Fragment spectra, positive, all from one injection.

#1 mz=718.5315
95.0903 <6>, 109.1005 <7> "C8H13+", 121.1042 <8>, 135.1158 <9> "C10H15+", 163.1427 <6>, 195.0011 <6>, 239.2369 <7> "C16H31O+", 265.2472 <6>, 266.2578 <8>, 308.2899 <10>, 309.3023 <8>, 327.2294 <32>, 329.2352 <7>, 384.7293 <6>, 413.2689 <10> "C19H42O7P+", 414.2549 <7>, 419.2463 <6>, 575.5002 <26>, 576.5020 <19> "C36H66NO4+", 577.5150 <100>, 578.5187 <36>, 579.5272 <8>
Result: C39H77NO8P+; most likely C39H76NO8P as [M+H]+. No structure assigned. Likely class: Glycerophospholipids. Eluted at 9.5 min.

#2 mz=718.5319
95.0853 <9> "C7H11+", 97.1018 <10> "C7H13+", 107.0849 <7> "C8H11+", 109.0978 <7>, 123.1156 <9> "C9H15+", 149.1324 <11> "C11H17+", 165.1597 <7>, 239.2353 <11> "C16H31O+", 265.2528 <13> "C18H33O+", 266.2549 <12>, 309.2934 <8>, 327.2244 <20>, 389.3280 <10> "C22H45O5+", 393.2932 <7>, 415.1255 <6>, 418.3961 <7>, 474.1588 <8>, 575.4969 <36>, 576.5063 <20> "C33H71NO4P+", 577.5139 <100>, 578.5176 <57> "C36H68NO4+", 579.5193 <8>
Result: Probably PE 34:1, C39H76NO8P, as [M+H]+. Eluted at 9.6 min.

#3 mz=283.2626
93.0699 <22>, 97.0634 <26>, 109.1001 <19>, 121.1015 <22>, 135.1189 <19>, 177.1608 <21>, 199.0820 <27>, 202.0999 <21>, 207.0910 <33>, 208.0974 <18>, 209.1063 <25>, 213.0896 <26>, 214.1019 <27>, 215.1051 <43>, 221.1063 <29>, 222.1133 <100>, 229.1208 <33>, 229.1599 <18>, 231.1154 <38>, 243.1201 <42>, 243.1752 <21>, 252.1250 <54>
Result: Best ion formula, uncertain: C18H35O2+. Some main peaks are unassigned, so the spectrum may be mixed. Eluted at 8.1 min.

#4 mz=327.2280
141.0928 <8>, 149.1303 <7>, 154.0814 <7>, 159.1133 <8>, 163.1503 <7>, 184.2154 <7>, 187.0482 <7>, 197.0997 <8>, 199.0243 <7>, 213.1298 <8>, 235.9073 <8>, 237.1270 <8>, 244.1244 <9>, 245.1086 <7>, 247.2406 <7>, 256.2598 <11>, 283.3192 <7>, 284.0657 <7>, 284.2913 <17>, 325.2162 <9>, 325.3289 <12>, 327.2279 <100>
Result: Composition C20H32NaO2+; not identified further. This ion alone may not settle the call. Eluted at 9.5 min.

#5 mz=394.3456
106.0657 <1>, 133.0877 <1>, 134.0962 <20> "C9H12N+", 135.0998 <2>, 251.1653 <2>, 322.2520 <23> "C23H32N+ loss of C5H12", 323.2556 <9>, 324.2603 <2>, 394.3459 <100> "C28H44N+ precursor"
Result: Tentatively DODPA, CC(C)(C)CC(C)(C)c1ccc(Nc2ccc(C(C)(C)CC(C)(C)C)cc2)cc1 (C28H43N, [M+H]+). Likely class: Benzene and substituted derivatives. Eluted at 10.1 min.
Ranked candidates for C28H43N [M+H]+: DODPA, CC(C)(C)CC(C)(C)c1ccc(Nc2ccc(C(C)(C)CC(C)(C)C)cc2)cc1: 70% | CCCCCC(C)(C)c1ccc(Nc2ccc(C(C)(C)CCCCC)cc2)cc1: 12% | CCC(C)(C)C(C)(C)c1ccc(Nc2ccc(C(C)(C)C(C)(C)CC)cc2)cc1: 4% | something else: 14%

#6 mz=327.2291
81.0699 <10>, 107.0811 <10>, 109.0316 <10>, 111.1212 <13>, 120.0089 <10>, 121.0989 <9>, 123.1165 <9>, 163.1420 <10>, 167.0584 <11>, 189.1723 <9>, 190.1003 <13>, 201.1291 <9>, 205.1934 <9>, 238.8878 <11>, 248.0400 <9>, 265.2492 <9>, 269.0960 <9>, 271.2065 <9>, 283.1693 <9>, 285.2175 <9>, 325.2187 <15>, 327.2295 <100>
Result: Composition C20H32NaO2+; not identified further. This ion alone may not settle the call. Eluted at 7.9 min.

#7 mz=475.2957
147.1175 <4> "C11H15+", 153.0719 <2>, 175.0152 <7> "C6H8O4P+", 251.0464 <96>, 251.0898 <3>, 252.0496 <17>, 253.0513 <4>, 269.0602 <2>, 307.1084 <100> "C16H20O4P+", 308.1111 <19>, 309.1115 <3>, 363.1707 <86> "C20H28O4P+", 364.1748 <21>, 365.1766 <3>, 419.2328 <9> "C24H36O4P+ loss of C4H8", 420.2413 <3>
Result: Tentatively bis(2,4-ditert-butylphenyl) hydrogen phosphate, CC(C)(C)c1ccc(OP(=O)(O)Oc2ccc(C(C)(C)C)cc2C(C)(C)C)c(C(C)(C)C)c1 (C28H43O4P, [M+H]+). Likely class: Organic phosphoric acids and derivatives. Eluted at 8.1 min.
Ranked candidates for C28H43O4P [M+H]+: bis(2,4-ditert-butylphenyl) hydrogen phosphate, CC(C)(C)c1ccc(OP(=O)(O)Oc2ccc(C(C)(C)C)cc2C(C)(C)C)c(C(C)(C)C)c1: 56% | something else: 44%

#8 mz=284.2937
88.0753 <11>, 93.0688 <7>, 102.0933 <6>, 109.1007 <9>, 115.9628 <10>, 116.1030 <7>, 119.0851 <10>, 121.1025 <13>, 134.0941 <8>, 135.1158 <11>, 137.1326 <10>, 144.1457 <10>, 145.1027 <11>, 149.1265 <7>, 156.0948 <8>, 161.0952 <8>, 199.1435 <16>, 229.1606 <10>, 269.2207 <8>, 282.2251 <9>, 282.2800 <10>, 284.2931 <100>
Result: Best ion formula, uncertain: C18H38NO+. This scan alone may not settle the call. Eluted at 8.8 min.

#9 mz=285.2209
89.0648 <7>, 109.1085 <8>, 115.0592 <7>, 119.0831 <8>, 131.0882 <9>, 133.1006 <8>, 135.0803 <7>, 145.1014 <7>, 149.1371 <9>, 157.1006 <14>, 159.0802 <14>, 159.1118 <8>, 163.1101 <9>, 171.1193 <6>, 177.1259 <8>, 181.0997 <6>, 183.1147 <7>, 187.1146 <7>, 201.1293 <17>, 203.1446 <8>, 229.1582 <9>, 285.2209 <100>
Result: Best ion formula, uncertain: C20H29O+. Eluted at 7.8 min.

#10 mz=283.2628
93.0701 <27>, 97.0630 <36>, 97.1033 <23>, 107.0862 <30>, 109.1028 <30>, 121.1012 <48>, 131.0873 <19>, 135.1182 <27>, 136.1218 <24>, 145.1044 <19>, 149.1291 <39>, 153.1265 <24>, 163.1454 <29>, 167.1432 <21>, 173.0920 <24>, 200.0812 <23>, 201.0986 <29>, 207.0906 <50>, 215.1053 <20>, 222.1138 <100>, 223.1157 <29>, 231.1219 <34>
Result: Best ion formula, uncertain: C18H35O2+. Some main peaks are unassigned, so the spectrum may be mixed. Eluted at 8.1 min.

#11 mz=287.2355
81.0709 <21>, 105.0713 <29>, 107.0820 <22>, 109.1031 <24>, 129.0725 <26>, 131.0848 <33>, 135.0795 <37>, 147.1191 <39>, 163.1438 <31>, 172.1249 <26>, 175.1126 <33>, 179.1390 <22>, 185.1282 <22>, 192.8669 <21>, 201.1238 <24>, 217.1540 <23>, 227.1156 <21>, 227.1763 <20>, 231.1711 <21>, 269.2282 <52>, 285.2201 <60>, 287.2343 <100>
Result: Best ion formula, uncertain: C20H31O+. Eluted at 9.5 min.

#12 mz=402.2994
93.0679 <3>, 95.0845 <2>, 103.0542 <5> "C8H7+", 120.0806 <100> "C8H10N+", 121.0845 <12>, 131.0492 <4> "C9H7O+", 135.1189 <3>, 149.0612 <3>, 149.1301 <2>, 150.0598 <3>, 166.0858 <26> "C9H12NO2+", 167.0880 <3>, 237.2220 <2>
Result: A weak lead: FA 16:1 amide of phenylalanine, C25H39NO3, [M+H]+. Eluted at 8.0 min.

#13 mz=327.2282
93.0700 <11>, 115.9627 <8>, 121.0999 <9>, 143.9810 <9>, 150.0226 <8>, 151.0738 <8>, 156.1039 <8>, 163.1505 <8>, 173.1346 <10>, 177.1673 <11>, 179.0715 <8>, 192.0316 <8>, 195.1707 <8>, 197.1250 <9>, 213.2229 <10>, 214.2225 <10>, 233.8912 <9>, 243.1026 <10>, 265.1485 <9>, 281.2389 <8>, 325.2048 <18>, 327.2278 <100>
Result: Best ion formula, uncertain: C20H32NaO2+. This ion alone may not settle the call. Eluted at 10.1 min.

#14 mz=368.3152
79.0530 <4> "C6H7+", 86.0972 <94> "C5H12N+", 87.1012 <11>, 93.0686 <14> "C7H9+", 95.0848 <14> "C7H11+", 97.1010 <6> "C7H13+", 98.1096 <4>, 107.0877 <12>, 109.0999 <22> "C8H13+", 110.0718 <4>, 111.1160 <8> "C8H15+", 121.0997 <25> "C9H13+", 132.1021 <100> "C6H14NO2+", 133.1031 <6>, 135.1172 <16> "C10H15+", 149.1321 <11> "C11H17+", 183.1758 <6> "C12H23O+", 219.2089 <6> "C16H27+", 237.2178 <9>, 300.1026 <4>, 327.1849 <4>, 327.2283 <8>
Result: C22H42NO3+; most likely C22H41NO3 as [M+H]+. No structure assigned. Likely class: Carboxylic acids and derivatives. This scan alone may not settle the call. Eluted at 8.0 min.

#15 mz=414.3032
81.0735 <13>, 86.0978 <10> "C5H12N+", 93.0689 <11> "C7H9+", 97.1022 <9> "C7H13+", 103.0531 <19> "C8H7+", 104.0524 <20>, 117.0571 <14>, 119.0874 <10> "C9H11+", 120.0394 <12>, 120.0822 <100> "C8H10N+", 131.0467 <15>, 133.0317 <38>, 134.1080 <12>, 135.0858 <13>, 142.0771 <10>, 150.0602 <16>, 153.0575 <10>, 159.0836 <10>, 166.0861 <100> "C9H12NO2+", 250.0665 <11>, 273.1053 <10>, 366.2968 <14>
Result: Probably FA 17:2 amide of phenylalanine, C26H39NO3, as [M+H]+. Eluted at 8.3 min.

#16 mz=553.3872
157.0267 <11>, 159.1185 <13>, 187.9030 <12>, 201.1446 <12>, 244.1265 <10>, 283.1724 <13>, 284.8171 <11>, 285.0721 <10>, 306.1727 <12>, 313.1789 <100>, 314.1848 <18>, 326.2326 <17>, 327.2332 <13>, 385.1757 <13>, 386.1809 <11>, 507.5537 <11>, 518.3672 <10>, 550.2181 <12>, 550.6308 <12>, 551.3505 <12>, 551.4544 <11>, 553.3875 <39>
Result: Best ion formula, uncertain: C33H54NaO5+. This scan alone may not settle the call. Eluted at 10.3 min.

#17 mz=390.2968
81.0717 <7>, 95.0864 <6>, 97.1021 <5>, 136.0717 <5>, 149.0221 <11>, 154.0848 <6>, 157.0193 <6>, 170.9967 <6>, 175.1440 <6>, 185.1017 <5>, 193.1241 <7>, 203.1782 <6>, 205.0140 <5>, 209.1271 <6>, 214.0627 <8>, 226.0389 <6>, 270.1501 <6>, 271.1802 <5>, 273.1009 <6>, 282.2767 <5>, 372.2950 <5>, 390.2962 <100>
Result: Best ion formula, uncertain: C24H40NO3+. This scan alone may not settle the call. Eluted at 8.0 min.

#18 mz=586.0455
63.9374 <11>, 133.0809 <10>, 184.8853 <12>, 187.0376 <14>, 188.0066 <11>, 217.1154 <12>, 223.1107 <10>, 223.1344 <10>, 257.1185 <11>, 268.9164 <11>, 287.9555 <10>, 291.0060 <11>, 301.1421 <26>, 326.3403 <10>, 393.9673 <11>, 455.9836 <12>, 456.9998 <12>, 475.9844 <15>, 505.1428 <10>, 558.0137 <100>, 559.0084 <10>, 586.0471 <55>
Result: Mass differences fit C2H4 to 558.0137, C5H7NO3 to 456.9998. Ranked ion formulas (unconfirmed): C18H21NO19P+ (74% of fragment height). Under C18H21NO19P+: peaks explained: 558.0137 C16H17NO19P+, 475.9844 C15H11NO15P+, 456.9998 C13H14O16P+, 455.9836 C12H11NO16P+, 393.9673 C7H9NO16P+, 291.0060 C13H8O6P+, 268.9164 CH2O14P+. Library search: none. Eluted at 9.0 min.

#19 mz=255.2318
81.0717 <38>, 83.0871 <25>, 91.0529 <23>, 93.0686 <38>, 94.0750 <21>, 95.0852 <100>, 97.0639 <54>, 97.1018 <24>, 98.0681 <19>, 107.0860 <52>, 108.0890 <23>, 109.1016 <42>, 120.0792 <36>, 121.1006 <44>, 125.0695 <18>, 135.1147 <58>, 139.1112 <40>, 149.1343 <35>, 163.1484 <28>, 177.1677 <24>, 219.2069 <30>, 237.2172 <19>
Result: By mass alone: 97.1018 C7H13+, 83.0871 C6H11+, 81.0717 C6H9+. No confident formula. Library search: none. Eluted at 8.0 min.

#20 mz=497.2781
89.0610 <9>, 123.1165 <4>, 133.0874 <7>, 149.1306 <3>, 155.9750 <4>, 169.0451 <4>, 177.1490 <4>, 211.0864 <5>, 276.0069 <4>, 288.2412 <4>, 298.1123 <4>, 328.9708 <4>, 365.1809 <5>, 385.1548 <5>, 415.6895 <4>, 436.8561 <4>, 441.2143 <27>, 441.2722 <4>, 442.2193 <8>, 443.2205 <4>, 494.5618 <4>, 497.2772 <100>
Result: Composition C28H43NaO4P+; not identified further. This ion alone may not settle the call. Eluted at 8.1 min.

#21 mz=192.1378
91.0541 <56> "C7H7+", 92.0628 <10>, 92.9038 <10>, 95.0833 <10>, 107.0492 <11> "C7H7O+ loss of C5H11N", 110.0716 <8>, 117.0504 <9>, 118.0621 <9>, 119.0488 <100> "C8H7O+ loss of C4H11N", 120.0525 <17>, 122.0796 <8>, 123.0898 <12>, 133.0165 <9>, 135.0482 <25>, 151.0551 <9>, 162.0933 <11> "C10H12NO+ loss of C2H6", 163.0742 <8>, 166.0755 <7>, 168.0796 <11>, 176.1421 <9>, 190.0917 <9>, 192.1360 <10>
Result: Tentatively DEET, CCN(CC)C(=O)c1cccc(C)c1 (C12H17NO, [M+H]+). Likely class: Benzene and substituted derivatives. Eluted at 9.8 min.
Ranked candidates for C12H17NO [M+H]+: DEET, CCN(CC)C(=O)c1cccc(C)c1: 58% | N,N-diethyl-2-methylbenzamide, CCN(CC)C(=O)c1ccccc1C: 3% | something else: 39%

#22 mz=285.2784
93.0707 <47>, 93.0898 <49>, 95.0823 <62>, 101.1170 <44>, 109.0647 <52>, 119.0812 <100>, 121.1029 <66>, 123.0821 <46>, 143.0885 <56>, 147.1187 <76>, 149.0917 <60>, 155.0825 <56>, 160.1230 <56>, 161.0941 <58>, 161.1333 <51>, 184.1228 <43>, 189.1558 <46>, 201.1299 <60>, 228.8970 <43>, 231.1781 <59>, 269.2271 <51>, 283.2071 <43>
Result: Best ion formula, uncertain: C18H37O2+. This scan alone may not settle the call. Some main peaks are unassigned, so the spectrum may be mixed. Eluted at 9.2 min.

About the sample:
Source given for the study: environmental samples
MS platform: maXis
Preparation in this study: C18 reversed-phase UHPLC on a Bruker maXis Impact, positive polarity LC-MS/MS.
Material: bacterial isolate
Setting: cave
Data set: Cave Bacteria Metabolic Profiling
